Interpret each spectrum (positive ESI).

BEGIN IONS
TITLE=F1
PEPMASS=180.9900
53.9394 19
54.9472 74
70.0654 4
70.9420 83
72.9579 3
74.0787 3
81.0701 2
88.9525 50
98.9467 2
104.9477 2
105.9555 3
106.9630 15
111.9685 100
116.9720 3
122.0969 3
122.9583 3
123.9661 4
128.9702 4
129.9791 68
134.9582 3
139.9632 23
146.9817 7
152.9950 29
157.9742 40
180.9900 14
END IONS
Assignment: Reads as inorganic or metal-containing ion. RT 238 s. Collision energy 57.

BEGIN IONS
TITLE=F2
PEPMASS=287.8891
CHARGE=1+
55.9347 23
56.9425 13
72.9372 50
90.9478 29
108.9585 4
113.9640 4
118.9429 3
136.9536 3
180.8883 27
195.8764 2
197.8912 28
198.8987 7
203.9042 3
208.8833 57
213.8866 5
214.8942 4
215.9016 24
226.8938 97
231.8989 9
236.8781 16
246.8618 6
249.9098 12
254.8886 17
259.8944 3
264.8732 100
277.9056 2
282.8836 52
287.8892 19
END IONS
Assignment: Reads as inorganic or metal-containing ion. RT 237 s. Collision energy 57.

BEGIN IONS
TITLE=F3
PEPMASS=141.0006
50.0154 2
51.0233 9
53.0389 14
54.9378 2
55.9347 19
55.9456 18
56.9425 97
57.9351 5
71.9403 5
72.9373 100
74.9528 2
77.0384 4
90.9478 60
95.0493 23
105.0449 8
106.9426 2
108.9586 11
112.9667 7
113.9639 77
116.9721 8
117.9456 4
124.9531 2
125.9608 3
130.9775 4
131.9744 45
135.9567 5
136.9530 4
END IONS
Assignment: Reads as inorganic or metal-containing ion. RT 238 s. Collision energy 57.

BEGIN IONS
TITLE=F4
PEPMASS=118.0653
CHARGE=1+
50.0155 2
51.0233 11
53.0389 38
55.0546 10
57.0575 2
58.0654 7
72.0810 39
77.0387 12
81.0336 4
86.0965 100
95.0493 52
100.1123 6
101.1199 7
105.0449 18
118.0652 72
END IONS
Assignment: Ion formula C8H8N+; adduct and structure open. Some main peaks are unassigned, so the spectrum may be mixed. RT 237 s. Collision energy 57.

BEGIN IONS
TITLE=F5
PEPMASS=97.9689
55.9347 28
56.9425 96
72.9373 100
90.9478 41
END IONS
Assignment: Reads as inorganic or metal-containing ion. RT 236 s. Collision energy 57.

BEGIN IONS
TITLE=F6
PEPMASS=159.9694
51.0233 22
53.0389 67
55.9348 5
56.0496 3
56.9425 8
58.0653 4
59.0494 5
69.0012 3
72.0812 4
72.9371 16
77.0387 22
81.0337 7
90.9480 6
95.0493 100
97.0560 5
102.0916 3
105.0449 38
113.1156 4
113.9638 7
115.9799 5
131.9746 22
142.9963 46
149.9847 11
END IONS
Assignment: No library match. No confident formula. Mass differences fit CO to 131.9746. RT 236 s. Collision energy 57.

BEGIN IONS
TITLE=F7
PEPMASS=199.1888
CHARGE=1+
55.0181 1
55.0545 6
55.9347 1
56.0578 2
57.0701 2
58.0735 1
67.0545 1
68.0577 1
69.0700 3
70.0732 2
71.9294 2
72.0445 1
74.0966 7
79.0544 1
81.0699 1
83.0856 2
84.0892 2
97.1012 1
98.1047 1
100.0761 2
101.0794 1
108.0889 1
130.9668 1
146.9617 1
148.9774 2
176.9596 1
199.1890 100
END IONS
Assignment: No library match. No confident formula. By mass alone: 74.0966 C4H12N+. RT 237 s. Collision energy 57.

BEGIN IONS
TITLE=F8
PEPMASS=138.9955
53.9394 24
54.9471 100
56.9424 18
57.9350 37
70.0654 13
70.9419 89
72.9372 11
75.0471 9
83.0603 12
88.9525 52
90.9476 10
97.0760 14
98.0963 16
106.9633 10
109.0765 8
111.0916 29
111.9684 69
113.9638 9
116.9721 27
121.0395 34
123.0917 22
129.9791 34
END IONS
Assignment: Reads as inorganic or metal-containing ion. RT 239 s. Collision energy 57.

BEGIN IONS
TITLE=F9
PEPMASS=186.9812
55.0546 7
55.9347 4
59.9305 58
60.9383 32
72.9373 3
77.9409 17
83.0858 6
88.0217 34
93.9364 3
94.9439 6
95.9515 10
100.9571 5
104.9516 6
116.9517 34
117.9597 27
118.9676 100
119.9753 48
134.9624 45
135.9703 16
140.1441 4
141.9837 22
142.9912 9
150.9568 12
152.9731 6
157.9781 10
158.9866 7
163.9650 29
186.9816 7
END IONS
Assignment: Reads as inorganic or metal-containing ion. RT 239 s. Collision energy 57.

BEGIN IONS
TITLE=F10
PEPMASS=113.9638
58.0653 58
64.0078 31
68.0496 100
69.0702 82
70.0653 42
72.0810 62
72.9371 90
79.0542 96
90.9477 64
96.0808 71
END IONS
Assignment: Probably not a sample metabolite as such: iron adduct ion, FeC2H4NO+. RT 237 s. Collision energy 57.

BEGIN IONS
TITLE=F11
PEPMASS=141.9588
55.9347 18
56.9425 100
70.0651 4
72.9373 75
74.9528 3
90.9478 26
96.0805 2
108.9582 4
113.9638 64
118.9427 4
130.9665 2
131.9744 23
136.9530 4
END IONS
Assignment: Reads as inorganic or metal-containing ion. RT 238 s. Collision energy 57.

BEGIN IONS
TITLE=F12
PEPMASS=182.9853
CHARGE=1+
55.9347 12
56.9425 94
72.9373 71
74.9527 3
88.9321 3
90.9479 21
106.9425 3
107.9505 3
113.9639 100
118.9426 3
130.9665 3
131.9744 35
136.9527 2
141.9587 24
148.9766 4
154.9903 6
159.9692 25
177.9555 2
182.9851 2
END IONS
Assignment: Reads as inorganic or metal-containing ion. RT 239 s. Collision energy 57.

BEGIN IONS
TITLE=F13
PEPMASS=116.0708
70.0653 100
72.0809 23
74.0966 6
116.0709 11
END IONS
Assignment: Likely Proline, O=C(O)C1CCCN1 or a close isomer (C5H9NO2, [M+H]+). Class: Carboxylic acids and derivatives. RT 237 s. Collision energy 57.
Candidates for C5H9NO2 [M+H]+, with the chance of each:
Proline, O=C(O)C1CCCN1 39%
2-(prop-1-enylamino)acetic acid, CC=CNCC(=O)O 3%
not listed 58%
Peak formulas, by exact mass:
m/z 116.0709 precursor
m/z 72.0809 C4H10N+ (loss of CO2)
m/z 70.0653 C4H8N+ (loss of CH2O2)

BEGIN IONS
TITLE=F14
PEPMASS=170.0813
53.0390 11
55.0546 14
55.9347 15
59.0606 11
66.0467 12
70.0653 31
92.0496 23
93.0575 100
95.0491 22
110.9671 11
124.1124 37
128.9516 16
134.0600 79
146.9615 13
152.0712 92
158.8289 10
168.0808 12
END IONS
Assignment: C8H12NO3+; most likely C8H11NO3 as [M+H]+. No structure assigned. The spectrum may be mixed. RT 239 s. Collision energy 57.
Candidates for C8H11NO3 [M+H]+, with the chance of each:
pyridoxine, Cc1ncc(CO)c(CO)c1O 23%
1-(3-methoxy-2-pyridinyl)ethane-1,2-diol, COc1cccnc1C(O)CO 9%
not listed 68%
Peak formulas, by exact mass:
m/z 152.0712 C8H10NO2+ (loss of H2O)
m/z 134.0600 C8H8NO+ (loss of 2 H2O)
m/z 95.0491 C6H7O+ (loss of C2H5NO2)
m/z 93.0575 C6H7N+•
m/z 92.0496 C6H6N+ (loss of C2H6O3)
m/z 70.0653 C4H8N+
m/z 55.0546 C4H7+
m/z 53.0390 C4H5+

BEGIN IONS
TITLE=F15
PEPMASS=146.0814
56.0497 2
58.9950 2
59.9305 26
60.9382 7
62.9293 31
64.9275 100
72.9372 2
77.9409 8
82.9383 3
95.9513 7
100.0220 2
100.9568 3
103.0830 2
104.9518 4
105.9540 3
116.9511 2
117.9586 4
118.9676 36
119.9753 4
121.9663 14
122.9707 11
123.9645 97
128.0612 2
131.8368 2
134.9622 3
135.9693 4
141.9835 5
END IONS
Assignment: Reads as inorganic or metal-containing ion. This scan alone may not settle the call. The spectrum may be mixed. RT 236 s. Collision energy 57.

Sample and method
Species named by the depositors: Eggerthella lenta
Instrument: Thermo Q Exactive HF hybrid Orbitrap
Sample: chromatography: HILIC; ACQUITY UPLC BEH Amide (150 x 2.1mm,1.7um); time point: TP4; sample: R_2243_TP4i_2
Study: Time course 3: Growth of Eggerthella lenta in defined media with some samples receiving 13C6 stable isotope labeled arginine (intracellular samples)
